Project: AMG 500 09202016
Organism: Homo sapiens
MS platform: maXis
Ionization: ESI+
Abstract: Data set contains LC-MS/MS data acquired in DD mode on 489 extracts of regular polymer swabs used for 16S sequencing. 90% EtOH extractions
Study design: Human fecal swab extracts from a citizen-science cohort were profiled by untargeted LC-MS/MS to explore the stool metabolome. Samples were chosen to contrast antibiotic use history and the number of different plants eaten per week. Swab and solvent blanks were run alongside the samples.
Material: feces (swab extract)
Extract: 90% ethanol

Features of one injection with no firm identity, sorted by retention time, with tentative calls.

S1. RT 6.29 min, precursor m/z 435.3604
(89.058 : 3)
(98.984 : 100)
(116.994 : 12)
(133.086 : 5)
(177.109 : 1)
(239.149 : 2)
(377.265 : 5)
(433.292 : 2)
Ion C24H52O4P+, likely [M+H]+ of C24H51O4P; structure open. Estimated probability 0.88.
Possible structures for C24H51O4P [M+H]+ (probability): Tris(2-ethylhexyl)phosphate, CCCCC(CC)COP(=O)(OCC(CC)CCCC)OCC(CC)CCCC (0.30) | trioctyl phosphate, CCCCCCCCOP(=O)(OCCCCCCCC)OCCCCCCCC (0.08) | none of these (0.62)
Peak assignments: 98.984 H4O4P+

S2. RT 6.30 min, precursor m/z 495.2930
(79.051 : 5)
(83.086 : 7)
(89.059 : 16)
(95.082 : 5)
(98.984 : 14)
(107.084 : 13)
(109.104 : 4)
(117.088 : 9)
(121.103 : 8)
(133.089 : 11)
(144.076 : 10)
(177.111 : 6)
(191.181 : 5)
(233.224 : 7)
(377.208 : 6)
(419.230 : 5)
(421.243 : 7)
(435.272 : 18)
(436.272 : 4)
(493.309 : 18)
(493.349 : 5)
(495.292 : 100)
Neutral losses: C2H4O2 to 435.272. Low-mass fragments fit 144.076 C5H10N3O2+, 83.086 C6H11+. Formula: undetermined. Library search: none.

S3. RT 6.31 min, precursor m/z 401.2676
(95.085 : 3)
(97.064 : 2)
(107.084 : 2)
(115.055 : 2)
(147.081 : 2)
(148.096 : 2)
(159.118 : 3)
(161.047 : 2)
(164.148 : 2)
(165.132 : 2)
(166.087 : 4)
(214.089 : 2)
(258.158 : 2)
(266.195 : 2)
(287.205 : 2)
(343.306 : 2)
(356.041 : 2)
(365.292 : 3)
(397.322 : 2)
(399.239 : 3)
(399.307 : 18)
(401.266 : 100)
Best ion formula, uncertain: C23H38NaO4+. A better scan would help confirm this.

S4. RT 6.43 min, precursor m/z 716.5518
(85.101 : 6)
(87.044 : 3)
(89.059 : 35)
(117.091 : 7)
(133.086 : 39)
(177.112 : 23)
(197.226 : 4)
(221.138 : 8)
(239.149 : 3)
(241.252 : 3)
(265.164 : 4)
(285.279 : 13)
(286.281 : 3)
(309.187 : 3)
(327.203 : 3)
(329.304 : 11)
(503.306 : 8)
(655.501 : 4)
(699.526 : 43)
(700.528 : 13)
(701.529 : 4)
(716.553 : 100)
[M+NH4]+ of C36H74O12; a weak lead is CCCCCCCCCCCCCCOCCOCCOCCOCCOCCOCCOCCOCCOCCOCCOCCO or something close to it. Estimated probability 0.51.
Possible structures for C36H74O12 [M+NH4]+ (probability): CCCCCCCCCCCCCCOCCOCCOCCOCCOCCOCCOCCOCCOCCOCCOCCO (0.39) | none of these (0.61)
Peak assignments: 85.101 C6H13+ | 87.044 C4H7O2+ | 89.059 C4H9O2+ | 117.091 C6H13O2+ | 133.086 C6H13O3+ | 177.112 C8H17O4+ | 197.226 C14H29+ | 221.138 C10H21O5+ | 239.149 C10H23O6+ | 241.252 C16H33O+ | 265.164 C12H25O6+ | 285.279 C18H37O2+ | 329.304 C20H41O3+ | 503.306 C22H47O12+ | 655.501 C34H71O11+ loss of C2H7NO | 699.526 C36H75O12+ loss of NH3 | 716.553 C36H78NO12+ (precursor)

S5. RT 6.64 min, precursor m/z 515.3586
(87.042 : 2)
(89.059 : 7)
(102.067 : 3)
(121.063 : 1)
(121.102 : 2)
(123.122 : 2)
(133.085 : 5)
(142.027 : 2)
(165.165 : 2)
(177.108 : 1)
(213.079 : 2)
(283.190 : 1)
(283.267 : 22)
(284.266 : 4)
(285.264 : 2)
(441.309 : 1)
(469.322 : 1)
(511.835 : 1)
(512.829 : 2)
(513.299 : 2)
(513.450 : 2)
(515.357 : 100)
Ion C28H51O8+, likely [M+H]+ of C28H50O8; structure open.

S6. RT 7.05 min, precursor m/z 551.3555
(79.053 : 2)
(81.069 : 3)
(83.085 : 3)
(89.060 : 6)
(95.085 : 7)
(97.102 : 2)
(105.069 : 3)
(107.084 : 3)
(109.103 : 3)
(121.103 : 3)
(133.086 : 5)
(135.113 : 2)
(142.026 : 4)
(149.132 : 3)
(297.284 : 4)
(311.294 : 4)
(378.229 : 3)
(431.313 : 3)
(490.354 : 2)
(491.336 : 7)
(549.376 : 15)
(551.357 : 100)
Low-mass fragments fit 149.132 C11H17+, 135.113 C5H15N2O2+, 133.086 C6H13O3+, 95.085 C7H11+, 83.085 C6H11+. Possible markers: 133.086 (polyethylene glycol unit). Formula: undetermined. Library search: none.

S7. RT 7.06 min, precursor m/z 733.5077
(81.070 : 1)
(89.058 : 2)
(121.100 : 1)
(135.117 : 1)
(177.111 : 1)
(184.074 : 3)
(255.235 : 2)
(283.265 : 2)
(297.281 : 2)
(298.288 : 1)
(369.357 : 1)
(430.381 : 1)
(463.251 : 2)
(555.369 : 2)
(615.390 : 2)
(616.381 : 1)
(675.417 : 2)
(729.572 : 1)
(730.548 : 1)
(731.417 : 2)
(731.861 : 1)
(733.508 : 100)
Low-mass fragments fit 135.117 C10H15+, 81.070 C6H9+. Formula: undetermined. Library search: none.

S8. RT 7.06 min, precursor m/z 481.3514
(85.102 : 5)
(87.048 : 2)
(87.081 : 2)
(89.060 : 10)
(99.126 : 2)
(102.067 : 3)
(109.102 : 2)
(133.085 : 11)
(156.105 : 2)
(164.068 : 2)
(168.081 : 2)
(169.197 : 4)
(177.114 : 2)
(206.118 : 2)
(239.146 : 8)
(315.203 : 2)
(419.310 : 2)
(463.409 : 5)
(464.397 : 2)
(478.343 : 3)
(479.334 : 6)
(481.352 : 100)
Low-mass fragments fit 89.060 C4H9O2+, 87.081 C5H11O+, 85.102 C6H13+. Possible markers: 89.060 (polyethylene glycol unit). Formula: undetermined. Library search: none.

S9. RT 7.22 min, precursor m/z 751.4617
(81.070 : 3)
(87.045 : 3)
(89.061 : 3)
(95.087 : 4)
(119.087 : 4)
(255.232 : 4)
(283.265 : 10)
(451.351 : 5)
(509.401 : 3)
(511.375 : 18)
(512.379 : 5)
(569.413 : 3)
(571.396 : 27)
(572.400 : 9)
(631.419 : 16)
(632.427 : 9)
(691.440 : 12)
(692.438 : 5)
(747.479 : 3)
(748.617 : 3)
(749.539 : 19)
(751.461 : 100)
Neutral losses: C2H4O2 to 691.440, C6H12O6 to 571.396. Low-mass fragments fit 81.070 C6H9+. Formula: undetermined. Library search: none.

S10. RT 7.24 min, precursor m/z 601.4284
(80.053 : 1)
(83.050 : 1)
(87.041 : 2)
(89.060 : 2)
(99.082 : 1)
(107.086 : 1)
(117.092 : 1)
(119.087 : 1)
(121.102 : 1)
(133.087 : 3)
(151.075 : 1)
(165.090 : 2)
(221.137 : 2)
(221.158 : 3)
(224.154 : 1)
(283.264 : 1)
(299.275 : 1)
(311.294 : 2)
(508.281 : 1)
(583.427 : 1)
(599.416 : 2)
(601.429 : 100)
Low-mass fragments fit 107.086 C8H11+, 89.060 C4H9O2+, 83.050 C5H7O+. Possible markers: 89.060 (polyethylene glycol unit). Formula: undetermined. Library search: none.

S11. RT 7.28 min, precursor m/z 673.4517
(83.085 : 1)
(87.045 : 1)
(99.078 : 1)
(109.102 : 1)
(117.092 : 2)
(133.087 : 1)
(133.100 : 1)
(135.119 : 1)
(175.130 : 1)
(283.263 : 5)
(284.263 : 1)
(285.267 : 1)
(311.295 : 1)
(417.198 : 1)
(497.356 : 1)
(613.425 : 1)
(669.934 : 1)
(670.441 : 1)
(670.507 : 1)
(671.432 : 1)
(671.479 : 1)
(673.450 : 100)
Low-mass fragments fit 117.092 C6H13O2+, 87.045 C4H7O2+, 83.085 C6H11+. Formula: undetermined. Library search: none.

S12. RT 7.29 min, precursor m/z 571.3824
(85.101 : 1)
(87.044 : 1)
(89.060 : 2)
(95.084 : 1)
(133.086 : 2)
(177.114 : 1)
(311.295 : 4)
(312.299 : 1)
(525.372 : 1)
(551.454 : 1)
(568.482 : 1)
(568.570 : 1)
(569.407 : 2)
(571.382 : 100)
Best ion formula, uncertain: C29H56NaO9+. This ion alone may not settle the call. Estimated probability 0.68.
Peak assignments: 85.101 C6H13+ | 87.044 C4H7O2+ | 89.060 C4H9O2+ | 133.086 C6H13O3+ | 311.295 C20H39O2+ | 571.382 C29H56NaO9+ (precursor)

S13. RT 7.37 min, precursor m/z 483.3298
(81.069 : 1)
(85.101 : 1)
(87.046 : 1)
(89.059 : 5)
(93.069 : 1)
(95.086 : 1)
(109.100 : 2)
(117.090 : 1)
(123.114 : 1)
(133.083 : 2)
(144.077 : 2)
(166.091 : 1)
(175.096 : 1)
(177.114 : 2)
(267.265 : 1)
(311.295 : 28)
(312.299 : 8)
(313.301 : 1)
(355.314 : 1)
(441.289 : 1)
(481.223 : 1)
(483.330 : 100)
Low-mass fragments fit 144.077 C5H10N3O2+, 89.059 C4H9O2+. Possible markers: 89.059 (polyethylene glycol unit). Tentative formulas, best first: C23H43N6O5+ 0.09. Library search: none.

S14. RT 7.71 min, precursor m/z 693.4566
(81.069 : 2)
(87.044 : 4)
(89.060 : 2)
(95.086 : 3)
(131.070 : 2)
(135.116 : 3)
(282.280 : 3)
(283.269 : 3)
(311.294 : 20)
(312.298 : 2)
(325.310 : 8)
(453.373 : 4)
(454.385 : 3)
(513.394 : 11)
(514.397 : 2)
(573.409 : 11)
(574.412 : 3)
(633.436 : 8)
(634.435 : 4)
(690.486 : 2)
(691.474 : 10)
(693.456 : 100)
Neutral losses: C2H4O2 to 633.436, C6H12O6 to 513.394. Low-mass fragments fit 135.116 C10H15+, 131.070 C6H11O3+, 89.060 C4H9O2+, 87.044 C4H7O2+. Formula: undetermined. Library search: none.

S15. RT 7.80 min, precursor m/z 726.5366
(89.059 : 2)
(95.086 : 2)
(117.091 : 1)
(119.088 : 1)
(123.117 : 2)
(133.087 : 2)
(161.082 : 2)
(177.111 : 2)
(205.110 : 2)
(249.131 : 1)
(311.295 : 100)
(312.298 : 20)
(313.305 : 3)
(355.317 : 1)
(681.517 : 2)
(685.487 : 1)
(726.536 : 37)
Ion C37H76NO12+, likely [M+NH4]+ of C37H72O12; structure open. Estimated probability 0.86.
Possible structures for C37H72O12 [M+NH4]+ (probability): CCCCCCCCCCCCCCCCCC(=O)OCCOCCOCCOCCOCCOCCOCCOCCOCCC(=O)O (0.27) | CCCCCCCCCCCCCCCCCC(=O)OCCOCCOCCOCCOCCOCCOCCOCCOCC(=O)OC (0.20) | none of these (0.53)
Peak assignments: 311.295 C20H39O2+ | 726.536 C37H76NO12+ (precursor)

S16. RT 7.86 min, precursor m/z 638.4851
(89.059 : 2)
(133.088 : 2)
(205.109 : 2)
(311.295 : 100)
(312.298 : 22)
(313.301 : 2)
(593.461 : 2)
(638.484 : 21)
[M+NH4]+ of C33H64O10; a weak lead is CCCCCCCCCCCCCCCCCC(=O)OCCOCCOCCOCCOCCOCCOCCC(=O)O or something close to it. Estimated probability 0.68.
Possible structures for C33H64O10 [M+NH4]+ (probability): CCCCCCCCCCCCCCCCCC(=O)OCCOCCOCCOCCOCCOCCOCCC(=O)O (0.68) | CCCCCCCCCCCCCCCCCC(=O)OCCOCCOCCOCCOCCOCCOCC(=O)OC (0.07) | CCCCCCCCCCCCCCCCCC(=O)OCCOCC(OCCO)C1OCC(OCCO)C1OCCCO (0.03) | none of these (0.22)
Peak assignments: 311.295 C20H39O2+ | 638.484 C33H68NO10+ (precursor)

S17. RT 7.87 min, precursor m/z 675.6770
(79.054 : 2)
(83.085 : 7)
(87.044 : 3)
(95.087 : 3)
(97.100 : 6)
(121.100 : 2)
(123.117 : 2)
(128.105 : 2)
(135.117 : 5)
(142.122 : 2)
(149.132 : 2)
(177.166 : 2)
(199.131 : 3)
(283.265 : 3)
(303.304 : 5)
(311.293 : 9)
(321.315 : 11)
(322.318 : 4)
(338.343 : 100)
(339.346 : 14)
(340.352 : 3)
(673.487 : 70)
Best ion formula, uncertain: C44H87N2O2+. Estimated probability 0.64.
Peak assignments: 83.085 C6H11+ | 135.117 C10H15+ | 303.304 C22H39+ | 321.315 C22H41O+ | 338.343 C22H44NO+

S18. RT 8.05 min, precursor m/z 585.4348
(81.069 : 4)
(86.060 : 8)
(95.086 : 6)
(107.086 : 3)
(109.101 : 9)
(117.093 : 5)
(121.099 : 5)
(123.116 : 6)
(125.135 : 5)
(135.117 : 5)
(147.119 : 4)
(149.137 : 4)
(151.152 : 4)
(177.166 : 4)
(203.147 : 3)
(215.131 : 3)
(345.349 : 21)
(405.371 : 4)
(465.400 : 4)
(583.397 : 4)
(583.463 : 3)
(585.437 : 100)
Best ion formula, uncertain: C31H62NaO8+.

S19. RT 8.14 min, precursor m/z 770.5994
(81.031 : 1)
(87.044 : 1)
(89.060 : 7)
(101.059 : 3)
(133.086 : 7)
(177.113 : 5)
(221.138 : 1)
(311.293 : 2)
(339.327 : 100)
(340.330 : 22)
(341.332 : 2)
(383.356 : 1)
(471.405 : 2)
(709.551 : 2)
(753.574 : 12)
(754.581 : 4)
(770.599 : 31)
Ion C40H84NO12+, likely [M+NH4]+ of C40H80O12; structure open.

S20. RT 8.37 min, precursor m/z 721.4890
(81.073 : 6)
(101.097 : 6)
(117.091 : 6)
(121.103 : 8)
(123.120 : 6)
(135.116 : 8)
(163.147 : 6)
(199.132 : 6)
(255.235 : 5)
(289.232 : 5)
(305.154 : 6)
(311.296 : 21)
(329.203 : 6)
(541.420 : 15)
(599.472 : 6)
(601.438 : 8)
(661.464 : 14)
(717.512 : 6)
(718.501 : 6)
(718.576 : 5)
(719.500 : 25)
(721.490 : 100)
Best ion formula, uncertain: C41H69O10+.

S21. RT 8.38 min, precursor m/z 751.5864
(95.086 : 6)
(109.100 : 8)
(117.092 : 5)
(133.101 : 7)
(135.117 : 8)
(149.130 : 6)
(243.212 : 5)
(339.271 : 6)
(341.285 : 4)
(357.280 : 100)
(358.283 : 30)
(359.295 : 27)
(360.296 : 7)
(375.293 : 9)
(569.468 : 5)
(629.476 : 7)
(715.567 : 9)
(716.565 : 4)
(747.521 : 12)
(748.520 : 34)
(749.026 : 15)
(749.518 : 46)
Low-mass fragments fit 135.117 C10H15+, 133.101 C10H13+, 95.086 C7H11+. Formula: undetermined. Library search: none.

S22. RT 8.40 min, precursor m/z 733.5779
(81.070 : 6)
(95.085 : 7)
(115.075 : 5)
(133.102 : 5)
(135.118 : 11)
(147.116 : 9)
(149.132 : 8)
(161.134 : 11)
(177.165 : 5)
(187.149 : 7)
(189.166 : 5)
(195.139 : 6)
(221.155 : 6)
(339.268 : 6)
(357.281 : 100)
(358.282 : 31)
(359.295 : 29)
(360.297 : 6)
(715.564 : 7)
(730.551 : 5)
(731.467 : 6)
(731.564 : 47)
Low-mass fragments fit 149.132 C11H17+, 81.070 C6H9+. Formula: undetermined. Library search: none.
